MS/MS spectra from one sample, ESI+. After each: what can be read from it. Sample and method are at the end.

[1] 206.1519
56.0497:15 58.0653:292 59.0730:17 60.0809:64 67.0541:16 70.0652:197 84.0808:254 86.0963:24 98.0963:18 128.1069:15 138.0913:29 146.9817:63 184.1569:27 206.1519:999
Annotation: Reads as multiply charged ion. This ion alone may not settle the call. Confidence 0.90. Elutes at 9.2 min. Energy setting: 57.

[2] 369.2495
56.0497:12 58.0653:396[C3H8N+] 70.0652:52[C4H8N+] 71.0491:11 81.0335:12 84.0808:259[C5H10N+] 98.0960:11 116.1070:28[C6H14NO+] 128.1070:31[C7H14NO+] 144.1019:16 150.0913:10 213.1227:12 241.1547:101[C12H21N2O3+ (loss of C6H12N2O)] 369.2494:999[C18H33N4O4+ precursor]
Annotation: Ion formula probably C18H33N4O4+. Confidence 0.77. Elutes at 9.2 min. Energy setting: 57.

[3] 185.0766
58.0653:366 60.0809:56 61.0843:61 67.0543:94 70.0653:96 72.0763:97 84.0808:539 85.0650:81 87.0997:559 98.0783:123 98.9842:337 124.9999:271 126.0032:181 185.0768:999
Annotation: Ion formula C5H15NO4P+; adduct and structure open. What was isolated is the M+1 isotope of that ion. Confidence 0.98. The spectrum may be mixed. Elutes at 9.2 min. Energy setting: 57.

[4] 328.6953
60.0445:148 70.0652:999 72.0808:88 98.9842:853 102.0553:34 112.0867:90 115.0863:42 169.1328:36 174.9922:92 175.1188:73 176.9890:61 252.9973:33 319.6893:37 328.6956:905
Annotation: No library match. No confident formula. By mass alone: 112.0867 C5H10N3+, 72.0808 C4H10N+, 70.0652 C4H8N+, 60.0445 C2H6NO+. Elutes at 9.3 min. Energy setting: 57.

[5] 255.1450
55.0545:135[C4H7+] 56.0497:51[C3H6N+ (loss of C8H13N3O3)] 72.0809:288[C4H10N+ (loss of C7H9N3O3)] 82.0526:44 83.0605:219[C4H7N2+ (loss of C7H12N2O3)] 93.0448:107[C5H5N2+ (loss of C6H14N2O3)] 95.0607:57[C5H7N2+ (loss of C6H12N2O3)] 98.9848:35 110.0714:999[C5H8N3+ (loss of C6H11NO3)] 156.0769:839[C6H10N3O2+ (loss of C5H9NO)] 166.0613:49[C7H8N3O2+ (loss of C4H11NO)] 207.0362:25 237.1343:183[C11H17N4O2+ (loss of H2O)] 255.1452:601[C11H19N4O3+ precursor]
Annotation: [M+H]+ of C11H18N4O3; probably valylhistidine, CC(C)C(N)C(=O)NC(Cc1cnc[nH]1)C(=O)O or a near isomer. Likely class: Carboxylic acids and derivatives. Confidence 0.73. Elutes at 9.3 min. Energy setting: 57.
Structure candidates for C11H18N4O3 [M+H]+, most likely first: valylhistidine, CC(C)C(N)C(=O)NC(Cc1cnc[nH]1)C(=O)O: 73%; something else: 27%

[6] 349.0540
84.0808:40 97.0283:94[C5H5O2+] 104.9003:26 110.0349:83[C4H4N3O+] 119.0359:63[C5H3N4+] 136.0626:32 137.0459:999[C5H5N4O+ from *n1cnc2c(=O)nc[nH]c21] 170.9145:40 188.9245:35 250.8816:30 268.8915:108
Annotation: [M+H]+ of C10H13N4O8P, probably Inosine-5'-monophosphate, O=c1nc[nH]c2c1ncn2C1OC(COP(=O)(O)O)C(O)C1O. Confidence 0.85. Elutes at 9.3 min. Energy setting: 57.
Structure candidates for C10H13N4O8P [M+H]+, most likely first: Inosine-5'-monophosphate, O=c1nc[nH]c2c1ncn2C1OC(COP(=O)(O)O)C(O)C1O: 85%; something else: 15%

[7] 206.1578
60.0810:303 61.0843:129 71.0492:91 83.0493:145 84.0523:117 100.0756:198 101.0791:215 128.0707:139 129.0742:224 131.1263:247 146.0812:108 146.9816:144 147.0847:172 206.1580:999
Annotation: Ion formula C9H21N2O3+; adduct and structure open. What was isolated is the M+1 isotope of that ion. Elutes at 9.4 min. Energy setting: 57.

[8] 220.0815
56.0498:48[C3H6N+ (loss of C5H8O6)] 67.0419:33 82.0652:999[C5H8N+ (loss of C3H6O6)] 84.0444:604[C4H6NO+ (loss of C4H8O5)] 85.0284:148[C4H5O2+ (loss of C4H9NO4)] 87.0553:45 90.0551:36 102.0555:31 110.0601:300[C6H8NO+ (loss of C2H6O5)] 128.0706:543[C6H10NO2+ (loss of C2H4O4)] 140.0347:43[C6H6NO3+ (loss of C2H8O3)] 156.0655:614[C7H10NO3+ (loss of CH2O2 + H2O)] 174.0761:974[C7H12NO4+ (loss of CH2O2)] 220.0816:426[C8H14NO6+ precursor]
Annotation: [M+H]+ of C8H13NO6; best candidate, uncertain: 2-(1-carboxyethylamino)pentanedioic acid, CC(NC(CCC(=O)O)C(=O)O)C(=O)O. Likely class: Carboxylic acids and derivatives. Confidence 0.58. Elutes at 9.5 min. Energy setting: 57.
Structure candidates for C8H13NO6 [M+H]+, most likely first: 2-(1-carboxyethylamino)pentanedioic acid, CC(NC(CCC(=O)O)C(=O)O)C(=O)O: 58%; something else: 42%

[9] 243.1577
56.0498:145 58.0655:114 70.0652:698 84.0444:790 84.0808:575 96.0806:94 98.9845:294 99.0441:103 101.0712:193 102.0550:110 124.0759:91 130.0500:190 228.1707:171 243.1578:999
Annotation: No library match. No confident formula. By mass alone: 99.0441 C5H7O2+, 96.0806 C6H10N+, 84.0808 C5H10N+, 70.0652 C4H8N+, 58.0655 C3H8N+, 56.0498 C3H6N+. Elutes at 9.5 min. Energy setting: 57.

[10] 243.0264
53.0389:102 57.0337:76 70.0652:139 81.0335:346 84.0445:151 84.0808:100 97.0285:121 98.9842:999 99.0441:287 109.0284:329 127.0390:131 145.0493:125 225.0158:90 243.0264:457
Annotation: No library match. No confident formula. By mass alone: 145.0493 C6H9O4+, 109.0284 C6H5O2+, 99.0441 C5H7O2+, 97.0285 C5H5O2+, 84.0445 C4H6NO+, 81.0335 C5H5O+, 57.0337 C3H5O+, 53.0389 C4H5+. The spectrum may be mixed. Elutes at 9.5 min. Energy setting: 57.

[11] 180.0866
69.0337:422[C4H5O+ (loss of C2H9NO4)] 70.0651:235[C4H8N+ (loss of C2H6O5)] 85.0284:700[C4H5O2+ (loss of C2H9NO3)] 97.0285:297[C5H5O2+ (loss of CH9NO3)] 180.0869:999[C6H14NO5+ precursor]
Annotation: Ion formula C6H14NO5+; adduct and structure open. Confidence 1.00. Elutes at 9.7 min. Energy setting: 57.
Structure candidates for C6H10O5 [M+NH4]+, most likely first: 1,6-anhydro-b-glucose, OC1C2COC(O2)C(O)C1O: 30%; something else: 70%

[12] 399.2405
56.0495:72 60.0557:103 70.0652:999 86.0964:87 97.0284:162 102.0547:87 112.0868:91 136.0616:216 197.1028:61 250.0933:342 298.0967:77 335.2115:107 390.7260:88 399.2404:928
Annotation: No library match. No confident formula. By mass alone: 136.0616 C5H6N5+, 112.0868 C5H10N3+, 102.0547 C4H8NO2+, 97.0284 C5H5O2+, 86.0964 C5H12N+, 70.0652 C4H8N+, 56.0495 C3H6N+. Elutes at 9.8 min. Energy setting: 57.

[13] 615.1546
68.0131:21 69.0446:34 70.0653:28 94.0400:31 95.0241:114[C4H3N2O+] 97.0285:33 112.0506:999[C4H6N3O+ from *n1ccc(N)nc1=O] 324.0591:128[C9H15N3O8P+ from *OP(=O)(O)OCC1OC(n2ccc(N)nc2=O)C(O)C1O]
Annotation: [M+H]+ of C20H31N4O16P, probably CMP-N-acetyl-beta-neuraminate, CC(=O)NC1C(O)CC(OP(=O)(O)OCC2OC(n3ccc(N)nc3=O)C(O)C2O)(C(=O)O)OC1C(O)C(O)CO. Confidence 0.78. Elutes at 9.9 min. Energy setting: 57.
Structure candidates for C20H31N4O16P [M+H]+, most likely first: CMP-N-acetyl-beta-neuraminate, CC(=O)NC1C(O)CC(OP(=O)(O)OCC2OC(n3ccc(N)nc3=O)C(O)C2O)(C(=O)O)OC1C(O)C(O)CO: 78%; something else: 22%

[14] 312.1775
59.9567:32 60.0557:83 70.0652:689[C4H8N+] 83.0601:164[C4H7N2+] 93.0448:78[C5H5N2+] 95.0605:75[C5H7N2+] 110.0714:419[C5H8N3+] 112.0870:102[C5H10N3+] 116.0709:44[C5H10NO2+ (loss of C7H12N6O)] 124.9611:33 156.0769:172[C6H10N3O2+ (loss of C6H12N4O)] 158.0930:49[C6H12N3O2+ (loss of C6H10N4O)] 175.1183:228[C6H15N4O2+ (loss of C6H7N3O)] 312.1776:999[C12H22N7O3+ precursor]
Annotation: Tentatively arginylhistidine, N=C(N)NCCCC(N)C(=O)NC(Cc1cnc[nH]1)C(=O)O or a related isomer (C12H21N7O3, [M+H]+). Confidence 0.51. Elutes at 10.2 min. Energy setting: 57.
Structure candidates for C12H21N7O3 [M+H]+, most likely first: arginylhistidine, N=C(N)NCCCC(N)C(=O)NC(Cc1cnc[nH]1)C(=O)O: 32%; histidylarginine, NC(N)=NCCCC(NC(=O)C(N)Cc1cnc[nH]1)C(=O)O: 5%; something else: 63%

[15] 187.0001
61.0284:24 88.0217:30 98.9842:999[H4O4P+ (loss of C3H4O3)] 140.9947:373[C2H6O5P+ (loss of CH2O2)] 187.0001:20[C3H8O7P+ precursor]
Annotation: [M+H]+ of C3H7O7P, probably 3-phosphoglyceric acid, O=C(O)C(O)COP(=O)(O)O. Confidence 0.72. Elutes at 10.3 min. Energy setting: 57.
Structure candidates for C3H7O7P [M+H]+, most likely first: 3-phosphoglyceric acid, O=C(O)C(O)COP(=O)(O)O: 72%; 2-phosphoglyceric acid, O=C(O)C(CO)OP(=O)(O)O: 7%; something else: 21%

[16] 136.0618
82.8885:39 91.0543:87 92.0245:85[C4H2N3+ (loss of CH4N2)] 94.0401:39[C4H4N3+ (loss of CH2N2)] 109.0109:82 119.0350:172[C5H3N4+ (loss of NH3)] 133.8978:39 136.0618:999[C5H6N5+ precursor]
Annotation: Ion formula C5H6N5+; adduct and structure open. This scan alone may not settle the call. Confidence 0.98. Elutes at 10.4 min. Energy setting: 57.

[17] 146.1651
60.5548:79 72.0809:999[C4H10N+ (loss of C3H10N2)] 94.5431:91 97.6620:93 100.7615:77 112.1120:196
Annotation: [M+H]+ of C7H19N3; probably spermidine, NCCCCNCCCN or a near isomer. Likely class: Organonitrogen compounds. Confidence 0.84. Elutes at 10.6 min. Energy setting: 57.
Structure candidates for C7H19N3 [M+H]+, most likely first: spermidine, NCCCCNCCCN: 47%; something else: 53%

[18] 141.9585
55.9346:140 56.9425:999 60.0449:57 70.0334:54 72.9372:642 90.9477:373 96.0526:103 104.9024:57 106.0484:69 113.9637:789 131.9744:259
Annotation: Reads as inorganic or metal-containing ion. Confidence 0.80. Elutes at 10.6 min. Energy setting: 57.

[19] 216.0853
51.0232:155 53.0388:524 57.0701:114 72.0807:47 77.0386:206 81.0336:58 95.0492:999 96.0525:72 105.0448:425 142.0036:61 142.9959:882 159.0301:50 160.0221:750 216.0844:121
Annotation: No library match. No confident formula. Precursor loses C4H8 to 160.0221. By mass alone: 105.0448 C6H5N2+, 95.0492 C6H7O+, 81.0336 C5H5O+, 77.0386 C6H5+, 57.0701 C4H9+, 53.0388 C4H5+, 51.0232 C4H3+. Elutes at 11.2 min. Energy setting: 57.

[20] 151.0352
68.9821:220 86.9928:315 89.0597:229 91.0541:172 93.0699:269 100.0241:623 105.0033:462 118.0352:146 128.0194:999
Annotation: Probably not a sample metabolite as such: magnesium adduct ion, MgC5H7N2O2+. Confidence 0.79. Elutes at 11.6 min. Energy setting: 57.

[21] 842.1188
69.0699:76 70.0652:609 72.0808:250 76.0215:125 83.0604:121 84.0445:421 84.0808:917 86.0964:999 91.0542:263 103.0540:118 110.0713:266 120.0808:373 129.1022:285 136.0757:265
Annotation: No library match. No confident formula. By mass alone: 136.0757 C8H10NO+, 129.1022 C6H13N2O+, 120.0808 C8H10N+, 110.0713 C5H8N3+, 103.0540 C8H7+, 91.0542 C7H7+, 86.0964 C5H12N+, 84.0808 C5H10N+, 84.0445 C4H6NO+, 83.0604 C4H7N2+, 72.0808 C4H10N+, 70.0652 C4H8N+, 69.0699 C5H9+. The spectrum may be mixed. Elutes at 11.7 min. Energy setting: 57.

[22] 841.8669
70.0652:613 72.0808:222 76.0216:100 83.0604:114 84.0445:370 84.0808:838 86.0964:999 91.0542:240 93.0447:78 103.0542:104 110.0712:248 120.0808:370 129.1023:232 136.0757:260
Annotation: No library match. No confident formula. By mass alone: 136.0757 C8H10NO+, 129.1023 C6H13N2O+, 120.0808 C8H10N+, 110.0712 C5H8N3+, 103.0542 C8H7+, 93.0447 C5H5N2+, 91.0542 C7H7+, 86.0964 C5H12N+, 84.0808 C5H10N+, 84.0445 C4H6NO+, 83.0604 C4H7N2+, 72.0808 C4H10N+, 70.0652 C4H8N+. The spectrum may be mixed. Elutes at 11.8 min. Energy setting: 57.

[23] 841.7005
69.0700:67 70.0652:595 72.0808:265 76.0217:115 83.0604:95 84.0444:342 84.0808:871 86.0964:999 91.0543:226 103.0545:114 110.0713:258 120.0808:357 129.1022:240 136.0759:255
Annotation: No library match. No confident formula. By mass alone: 136.0759 C8H10NO+, 129.1022 C6H13N2O+, 120.0808 C8H10N+, 110.0713 C5H8N3+, 103.0545 C8H7+, 91.0543 C7H7+, 86.0964 C5H12N+, 84.0808 C5H10N+, 84.0444 C4H6NO+, 83.0604 C4H7N2+, 72.0808 C4H10N+, 70.0652 C4H8N+, 69.0700 C5H9+. The spectrum may be mixed. Elutes at 11.8 min. Energy setting: 57.

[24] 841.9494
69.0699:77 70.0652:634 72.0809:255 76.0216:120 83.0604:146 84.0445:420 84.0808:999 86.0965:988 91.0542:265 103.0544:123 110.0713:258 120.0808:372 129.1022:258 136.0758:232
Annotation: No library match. No confident formula. By mass alone: 136.0758 C8H10NO+, 129.1022 C6H13N2O+, 120.0808 C8H10N+, 110.0713 C5H8N3+, 103.0544 C8H7+, 91.0542 C7H7+, 86.0965 C5H12N+, 84.0808 C5H10N+, 84.0445 C4H6NO+, 83.0604 C4H7N2+, 72.0809 C4H10N+, 70.0652 C4H8N+, 69.0699 C5H9+. The spectrum may be mixed. Elutes at 11.8 min. Energy setting: 57.

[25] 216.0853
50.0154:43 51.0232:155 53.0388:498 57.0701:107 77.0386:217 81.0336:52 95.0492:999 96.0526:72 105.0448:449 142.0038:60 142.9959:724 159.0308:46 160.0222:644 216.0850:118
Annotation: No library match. No confident formula. Precursor loses C4H8 to 160.0222. By mass alone: 105.0448 C6H5N2+, 95.0492 C6H7O+, 81.0336 C5H5O+, 77.0386 C6H5+, 57.0701 C4H9+, 53.0388 C4H5+, 51.0232 C4H3+. Elutes at 12.0 min. Energy setting: 57.

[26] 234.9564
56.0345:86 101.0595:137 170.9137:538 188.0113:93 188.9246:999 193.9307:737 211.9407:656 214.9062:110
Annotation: Reads as inorganic or metal-containing ion. Confidence 0.80. Elutes at 12.0 min. Energy setting: 57.

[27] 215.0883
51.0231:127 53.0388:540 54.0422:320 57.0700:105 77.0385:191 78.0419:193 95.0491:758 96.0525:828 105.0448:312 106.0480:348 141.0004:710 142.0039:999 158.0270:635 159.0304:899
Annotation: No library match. No confident formula. By mass alone: 77.0385 C6H5+, 57.0700 C4H9+, 53.0388 C4H5+, 51.0231 C4H3+. The spectrum may be mixed. Elutes at 12.0 min. Energy setting: 57.

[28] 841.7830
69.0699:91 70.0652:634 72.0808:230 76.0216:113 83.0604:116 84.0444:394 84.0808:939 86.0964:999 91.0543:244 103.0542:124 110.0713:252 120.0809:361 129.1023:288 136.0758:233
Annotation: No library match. No confident formula. By mass alone: 136.0758 C8H10NO+, 129.1023 C6H13N2O+, 120.0809 C8H10N+, 110.0713 C5H8N3+, 103.0542 C8H7+, 91.0543 C7H7+, 86.0964 C5H12N+, 84.0808 C5H10N+, 84.0444 C4H6NO+, 83.0604 C4H7N2+, 72.0808 C4H10N+, 70.0652 C4H8N+, 69.0699 C5H9+. The spectrum may be mixed. Elutes at 12.0 min. Energy setting: 57.

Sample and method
Source: Homo sapiens
Instrument: Thermo Q Exactive HF hybrid Orbitrap
Treatment: mock infection (DMEM only)
Material: A549 cells
Strain: A549
Time: 4 days
This injection: genotype: Human
Study: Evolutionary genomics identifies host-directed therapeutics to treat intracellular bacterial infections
